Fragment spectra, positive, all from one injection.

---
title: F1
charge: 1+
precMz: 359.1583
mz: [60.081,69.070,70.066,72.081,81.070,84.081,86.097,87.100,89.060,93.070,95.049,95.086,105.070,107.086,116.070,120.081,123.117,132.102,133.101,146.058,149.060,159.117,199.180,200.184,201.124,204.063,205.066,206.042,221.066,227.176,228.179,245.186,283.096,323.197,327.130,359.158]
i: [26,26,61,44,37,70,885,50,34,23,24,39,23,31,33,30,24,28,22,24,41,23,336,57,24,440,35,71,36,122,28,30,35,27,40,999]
assignment: [null,null,"C4H8N+","C4H10N+","C6H9+","C5H10N+","C5H12N+",null,null,null,null,"C7H11+",null,null,null,null,null,null,null,null,"C9H9O2+",null,null,null,null,"C9H11NNaO3+ (loss of C8H13NO2)",null,"C8H9NNaO4+ (loss of C9H15NO)",null,null,null,null,null,null,"C16H20N2NaO4+ (loss of CH4O)","C17H24N2NaO5+ precursor"]
Call: C17H24N2NaO5+; most likely C17H24N2O5 as [M+Na]+. No structure assigned. Estimated probability 0.76. Elutes at 158 s.

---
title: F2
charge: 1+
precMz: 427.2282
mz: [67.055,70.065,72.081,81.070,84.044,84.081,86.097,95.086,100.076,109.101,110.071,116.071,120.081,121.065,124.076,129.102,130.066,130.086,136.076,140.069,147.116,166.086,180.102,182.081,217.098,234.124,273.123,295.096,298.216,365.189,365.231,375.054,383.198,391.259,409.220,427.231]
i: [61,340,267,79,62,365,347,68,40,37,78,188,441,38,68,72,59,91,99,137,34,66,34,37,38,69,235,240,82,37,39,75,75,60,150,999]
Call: Losses from the precursor: H2O to 409.220. Small ions: 147.116 C11H15+, 130.066 C9H8N+, 120.081 C8H10N+, 116.071 C5H10NO2+, 109.101 C8H13+, 95.086 C7H11+, 86.097 C5H12N+, 84.081 C5H10N+, 84.044 C4H6NO+, 81.070 C6H9+, 72.081 C4H10N+, 70.065 C4H8N+, 67.055 C5H7+. No formula scored well. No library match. Elutes at 153 s.

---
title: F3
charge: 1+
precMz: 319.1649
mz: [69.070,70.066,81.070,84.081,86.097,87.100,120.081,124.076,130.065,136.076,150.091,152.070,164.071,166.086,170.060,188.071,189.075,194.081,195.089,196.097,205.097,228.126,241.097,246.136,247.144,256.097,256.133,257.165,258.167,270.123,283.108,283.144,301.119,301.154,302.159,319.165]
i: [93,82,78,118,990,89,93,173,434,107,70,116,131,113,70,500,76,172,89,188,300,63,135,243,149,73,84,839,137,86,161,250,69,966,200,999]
assignment: ["C5H9+","C4H8N+","C6H9+","C5H10N+","C5H12N+",null,"C8H10N+ (loss of C9H13NO4)","C7H10NO+ (loss of C10H13NO3)","C9H8N+ (loss of C8H15NO4)","C8H10NO+ (loss of C9H13NO3)","C9H12NO+ (loss of C8H11NO3)","C8H10NO2+ (loss of C9H13NO2)","C9H10NO2+ (loss of C8H13NO2)","C9H12NO2+ (loss of C8H11NO2)","C11H8NO+ (loss of C6H15NO3)","C11H10NO2+ (loss of C6H13NO2)",null,"C10H12NO3+ (loss of C7H11NO)",null,"C10H14NO3+ (loss of C7H9NO)","C11H13N2O2+ (loss of C6H10O2)",null,"C14H13N2O2+ (loss of C3H10O2)","C14H18N2O2+•","C14H19N2O2+ (loss of C3H4O2)","C15H14NO3+ (loss of C2H9NO)","C16H18NO2+ (loss of CH5NO2)","C16H21N2O+ (loss of CH2O3)",null,null,null,"C17H19N2O2+ (loss of 2 H2O)",null,"C17H21N2O3+ (loss of H2O)",null,"C17H23N2O4+ precursor"]
Call: Ion formula C17H23N2O4+; adduct and structure open. A better scan would help confirm this. Estimated probability 0.96. Elutes at 154 s.

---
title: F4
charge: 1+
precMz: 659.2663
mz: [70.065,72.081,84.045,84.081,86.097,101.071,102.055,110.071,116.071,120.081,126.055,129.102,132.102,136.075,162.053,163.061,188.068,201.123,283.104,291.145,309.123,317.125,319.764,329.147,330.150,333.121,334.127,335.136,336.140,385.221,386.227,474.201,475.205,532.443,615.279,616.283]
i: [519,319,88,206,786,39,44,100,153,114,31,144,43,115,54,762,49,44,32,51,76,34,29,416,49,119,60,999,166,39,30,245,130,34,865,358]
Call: Losses from the precursor: CO2 to 615.279. Small ions: 120.081 C8H10N+, 116.071 C5H10NO2+, 110.071 C5H8N3+, 86.097 C5H12N+, 84.081 C5H10N+, 84.045 C4H6NO+, 72.081 C4H10N+, 70.065 C4H8N+. No formula scored well. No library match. Elutes at 153 s.

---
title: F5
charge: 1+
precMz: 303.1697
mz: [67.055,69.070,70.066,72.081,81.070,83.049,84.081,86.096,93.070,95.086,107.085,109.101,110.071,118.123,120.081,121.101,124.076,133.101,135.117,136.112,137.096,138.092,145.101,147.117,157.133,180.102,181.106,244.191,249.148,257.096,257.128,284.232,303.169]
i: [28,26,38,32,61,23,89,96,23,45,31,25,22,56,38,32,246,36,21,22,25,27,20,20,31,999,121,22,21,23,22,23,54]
assignment: [null,null,null,null,"C6H9+",null,"C5H10N+","C5H12N+",null,"C7H11+",null,null,null,"C6H16NO+ (loss of C11H7NO2)",null,null,"C7H10NO+ (loss of C10H13NO2)",null,null,null,null,null,null,null,null,"C10H14NO2+ (loss of C7H9NO)",null,null,null,null,null,null,"C17H23N2O3+ precursor"]
Call: Best ion formula, uncertain: C17H23N2O3+. Estimated probability 0.53. Elutes at 154 s.

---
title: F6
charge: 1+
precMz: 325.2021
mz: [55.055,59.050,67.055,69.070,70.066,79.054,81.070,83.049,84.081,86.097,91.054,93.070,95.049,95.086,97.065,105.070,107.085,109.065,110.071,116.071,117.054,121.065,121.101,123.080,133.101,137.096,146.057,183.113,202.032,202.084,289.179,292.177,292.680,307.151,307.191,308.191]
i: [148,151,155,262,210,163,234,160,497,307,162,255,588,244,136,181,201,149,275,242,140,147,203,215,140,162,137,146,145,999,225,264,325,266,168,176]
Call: Losses from the precursor: H2O to 307.191. Ranked ion formulas (unconfirmed): C19H25N4O+ 0.80. Top candidate: [M+H]+ of C19H24N4O. Assuming C19H25N4O+: main product ions: 307.191 C19H23N4+, 137.096 C9H13O+, 133.101 C10H13+, 123.080 C8H11O+, 121.065 C8H9O+, 110.071 C5H8N3+, 109.065 C7H9O+, 107.085 C8H11+, 105.070 C8H9+, 97.065 C6H9O+, 95.086 C7H11+, 95.049 C6H7O+, 93.070 C7H9+, 91.054 C7H7+, 86.097 C5H12N+, 84.081 C5H10N+, 83.049 C5H7O+, 81.070 C6H9+, 79.054 C6H7+, 70.066 C4H8N+, 69.070 C5H9+, 67.055 C5H7+, 59.050 C3H7O+, 55.055 C4H7+. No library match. Elutes at 158 s.

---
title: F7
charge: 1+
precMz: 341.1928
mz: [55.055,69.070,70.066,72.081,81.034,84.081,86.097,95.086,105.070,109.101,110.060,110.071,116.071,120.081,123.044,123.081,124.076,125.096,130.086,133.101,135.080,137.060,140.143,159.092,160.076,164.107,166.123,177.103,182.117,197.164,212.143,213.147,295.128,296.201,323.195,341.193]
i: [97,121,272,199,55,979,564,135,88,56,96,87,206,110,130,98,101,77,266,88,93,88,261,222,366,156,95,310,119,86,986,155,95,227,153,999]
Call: Small ions: 140.143 C9H18N+, 133.101 C10H13+, 123.081 C8H11O+, 120.081 C8H10N+, 116.071 C5H10NO2+, 109.101 C8H13+, 105.070 C8H9+, 95.086 C7H11+, 86.097 C5H12N+, 84.081 C5H10N+, 81.034 C5H5O+, 72.081 C4H10N+, 70.066 C4H8N+, 69.070 C5H9+, 55.055 C4H7+. No formula scored well. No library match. Elutes at 155 s.

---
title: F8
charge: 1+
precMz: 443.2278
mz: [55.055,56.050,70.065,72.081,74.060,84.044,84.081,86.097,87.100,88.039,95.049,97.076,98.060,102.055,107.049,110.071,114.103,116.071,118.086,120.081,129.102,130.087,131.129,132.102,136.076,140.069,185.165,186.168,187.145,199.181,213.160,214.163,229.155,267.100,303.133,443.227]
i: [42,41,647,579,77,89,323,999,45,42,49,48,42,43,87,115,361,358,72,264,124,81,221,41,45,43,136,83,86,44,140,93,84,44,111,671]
assignment: ["C4H7+","C3H6N+","C4H8N+","C4H10N+","C3H8NO+","C4H6NO+","C5H10N+","C5H12N+",null,"C3H6NO2+","C6H7O+","C5H9N2+","C5H8NO+","C4H8NO2+","C7H7O+","C5H8N3+","C5H12N3+","C5H10NO2+","C5H12NO2+","C8H10N+","C6H13N2O+","C6H12NO2+","C5H15N4+","C6H14NO2+","C8H10NO+",null,"C10H21N2O+",null,"C9H19N2O2+","C11H23N2O+","C11H21N2O2+",null,"C11H21N2O3+","C17H15O3+ (loss of C6H16N4O2)","C16H19N2O4+ (loss of C7H12N2O)","C23H31N4O5+ precursor"]
Call: C23H31N4O5+; most likely C23H30N4O5 as [M+H]+. No structure assigned. A better scan would help confirm this. Estimated probability 0.85. Elutes at 153 s.

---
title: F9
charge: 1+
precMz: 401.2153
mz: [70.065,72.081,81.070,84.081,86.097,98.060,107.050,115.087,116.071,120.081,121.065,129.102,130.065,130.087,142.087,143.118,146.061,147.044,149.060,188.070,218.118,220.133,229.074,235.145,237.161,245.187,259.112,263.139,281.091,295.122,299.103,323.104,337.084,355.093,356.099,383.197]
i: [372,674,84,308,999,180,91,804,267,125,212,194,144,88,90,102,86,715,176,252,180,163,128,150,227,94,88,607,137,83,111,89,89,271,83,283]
assignment: ["C4H8N+","C4H10N+","C6H9+","C5H10N+","C5H12N+","C5H8NO+","C7H7O+","C5H11N2O+","C5H10NO2+","C8H10N+","C8H9O+","C6H13N2O+","C9H8N+","C6H12NO2+","C7H12NO2+","C7H15N2O+","C9H8NO+","C9H7O2+","C9H9O2+","C11H10NO2+","C13H16NO2+ (loss of C8H13N3O2)","C13H18NO2+ (loss of C8H11N3O2)","C13H11NO3+•","C13H19N2O2+ (loss of C8H10N2O2)","C13H21N2O2+ (loss of C8H8N2O2)",null,"C19H15O+ (loss of C2H14N4O3)","C14H19N2O3+ (loss of C7H10N2O)",null,null,"C16H15N2O4+ (loss of C5H14N2)",null,null,null,null,null]
Call: Best ion formula, uncertain: C21H29N4O4+. A better scan would help confirm this. Estimated probability 0.60. Elutes at 153 s.
Chance of each structure for C21H28N4O4 [M+H]+: CC(C)C(NC(=O)C1CCCN1)C(=O)NC(Cc1c[nH]c2ccccc12)C(=O)O, p=0.33; not listed, p=0.67

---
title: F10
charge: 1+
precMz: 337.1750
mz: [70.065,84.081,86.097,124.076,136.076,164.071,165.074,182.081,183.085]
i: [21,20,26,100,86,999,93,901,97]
assignment: [null,null,null,"C7H10NO+","C8H10NO+","C9H10NO2+ (loss of C8H15NO3)",null,"C9H12NO3+ (loss of C8H13NO2)",null]
Call: C17H25N2O5+; most likely C17H24N2O5 as [M+H]+. No structure assigned. A better scan would help confirm this. Estimated probability 0.77. Elutes at 158 s.

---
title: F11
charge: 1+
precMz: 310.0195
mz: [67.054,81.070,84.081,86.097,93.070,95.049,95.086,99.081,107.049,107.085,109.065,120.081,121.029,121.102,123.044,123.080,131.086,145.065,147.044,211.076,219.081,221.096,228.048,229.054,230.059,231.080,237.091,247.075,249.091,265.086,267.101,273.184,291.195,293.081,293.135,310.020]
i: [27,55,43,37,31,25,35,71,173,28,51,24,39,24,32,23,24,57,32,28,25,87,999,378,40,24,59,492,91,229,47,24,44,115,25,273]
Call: Small ions: 109.065 C7H9O+, 81.070 C6H9+. No formula scored well. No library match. Elutes at 157 s.

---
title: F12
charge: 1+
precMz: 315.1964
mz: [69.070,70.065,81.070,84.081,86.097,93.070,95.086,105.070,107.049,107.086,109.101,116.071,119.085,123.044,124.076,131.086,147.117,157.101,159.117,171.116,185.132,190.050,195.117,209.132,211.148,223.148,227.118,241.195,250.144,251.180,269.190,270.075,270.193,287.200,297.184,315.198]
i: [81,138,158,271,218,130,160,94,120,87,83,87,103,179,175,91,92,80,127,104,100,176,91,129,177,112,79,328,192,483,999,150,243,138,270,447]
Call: Losses from the precursor: CH2O2 + H2O to 251.180, C2H2O3 to 241.195. Small ions: 171.116 C13H15+, 159.117 C12H15+, 157.101 C12H13+, 147.117 C11H15+, 131.086 C10H11+, 119.085 C9H11+, 109.101 C8H13+, 107.086 C8H11+, 105.070 C8H9+, 95.086 C7H11+, 93.070 C7H9+, 86.097 C5H12N+, 84.081 C5H10N+, 81.070 C6H9+, 70.065 C4H8N+, 69.070 C5H9+. No formula scored well. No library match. Elutes at 158 s.

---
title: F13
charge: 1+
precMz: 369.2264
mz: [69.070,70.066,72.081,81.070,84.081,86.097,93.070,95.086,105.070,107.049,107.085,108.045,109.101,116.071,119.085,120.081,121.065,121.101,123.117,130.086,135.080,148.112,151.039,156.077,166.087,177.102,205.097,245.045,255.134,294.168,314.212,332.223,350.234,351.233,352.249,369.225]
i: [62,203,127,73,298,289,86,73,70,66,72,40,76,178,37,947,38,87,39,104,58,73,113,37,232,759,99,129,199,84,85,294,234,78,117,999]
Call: Small ions: 148.112 C10H14N+, 120.081 C8H10N+, 116.071 C5H10NO2+, 109.101 C8H13+, 107.085 C8H11+, 105.070 C8H9+, 95.086 C7H11+, 93.070 C7H9+, 86.097 C5H12N+, 84.081 C5H10N+, 81.070 C6H9+, 72.081 C4H10N+, 70.066 C4H8N+, 69.070 C5H9+. No formula scored well. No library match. Elutes at 157 s.

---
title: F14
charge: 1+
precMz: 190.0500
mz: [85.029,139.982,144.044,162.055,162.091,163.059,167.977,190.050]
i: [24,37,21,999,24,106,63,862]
assignment: [null,null,null,"C9H8NO2+ (loss of CO)",null,null,null,"C10H8NO3+ precursor"]
Call: Tentatively Kynurenic acid, O=C(O)c1cc(=O)c2ccccc2[nH]1 (C10H7NO3, [M+H]+). Estimated probability 0.54. Elutes at 157 s.
Chance of each structure for C10H7NO3 [M+H]+: Kynurenic acid, O=C(O)c1cc(=O)c2ccccc2[nH]1, p=0.54; 8-hydroxy-2-quinolinecarboxylic acid, O=C(O)c1ccc2cccc(O)c2n1, p=0.05; not listed, p=0.41

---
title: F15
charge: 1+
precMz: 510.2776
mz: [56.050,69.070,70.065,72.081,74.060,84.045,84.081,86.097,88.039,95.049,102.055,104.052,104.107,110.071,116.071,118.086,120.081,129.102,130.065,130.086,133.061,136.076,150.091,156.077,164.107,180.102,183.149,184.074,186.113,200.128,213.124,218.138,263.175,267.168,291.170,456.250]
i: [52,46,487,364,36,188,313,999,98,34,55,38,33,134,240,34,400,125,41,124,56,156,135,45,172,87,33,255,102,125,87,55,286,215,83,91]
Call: Small ions: 120.081 C8H10N+, 116.071 C5H10NO2+, 102.055 C4H8NO2+, 88.039 C3H6NO2+, 86.097 C5H12N+, 84.081 C5H10N+, 84.045 C4H6NO+, 72.081 C4H10N+, 70.065 C4H8N+, 56.050 C3H6N+. No formula scored well. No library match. Elutes at 153 s.

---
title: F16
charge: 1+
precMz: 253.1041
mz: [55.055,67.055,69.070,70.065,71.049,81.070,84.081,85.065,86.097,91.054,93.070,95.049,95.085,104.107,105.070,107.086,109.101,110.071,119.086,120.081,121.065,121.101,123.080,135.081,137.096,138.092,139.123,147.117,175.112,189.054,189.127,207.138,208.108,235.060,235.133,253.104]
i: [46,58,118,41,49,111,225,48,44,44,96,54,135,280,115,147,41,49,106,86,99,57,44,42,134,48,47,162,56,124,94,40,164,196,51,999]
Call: Small ions: 109.101 C8H13+, 107.086 C8H11+, 95.085 C7H11+, 93.070 C7H9+, 91.054 C7H7+, 81.070 C6H9+, 69.070 C5H9+, 67.055 C5H7+, 55.055 C4H7+. No formula scored well. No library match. Elutes at 154 s.

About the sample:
Species: Mus musculus
Instrument: Q Exactive
Study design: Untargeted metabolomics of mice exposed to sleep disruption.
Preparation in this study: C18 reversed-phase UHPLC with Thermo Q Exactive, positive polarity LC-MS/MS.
Treatment: sleep disruption (group not specified)
Method: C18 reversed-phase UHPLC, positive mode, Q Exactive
Strain: C57BL/6N
Project: ONR MouseStudy
Tags: Sleep disruption
MassIVE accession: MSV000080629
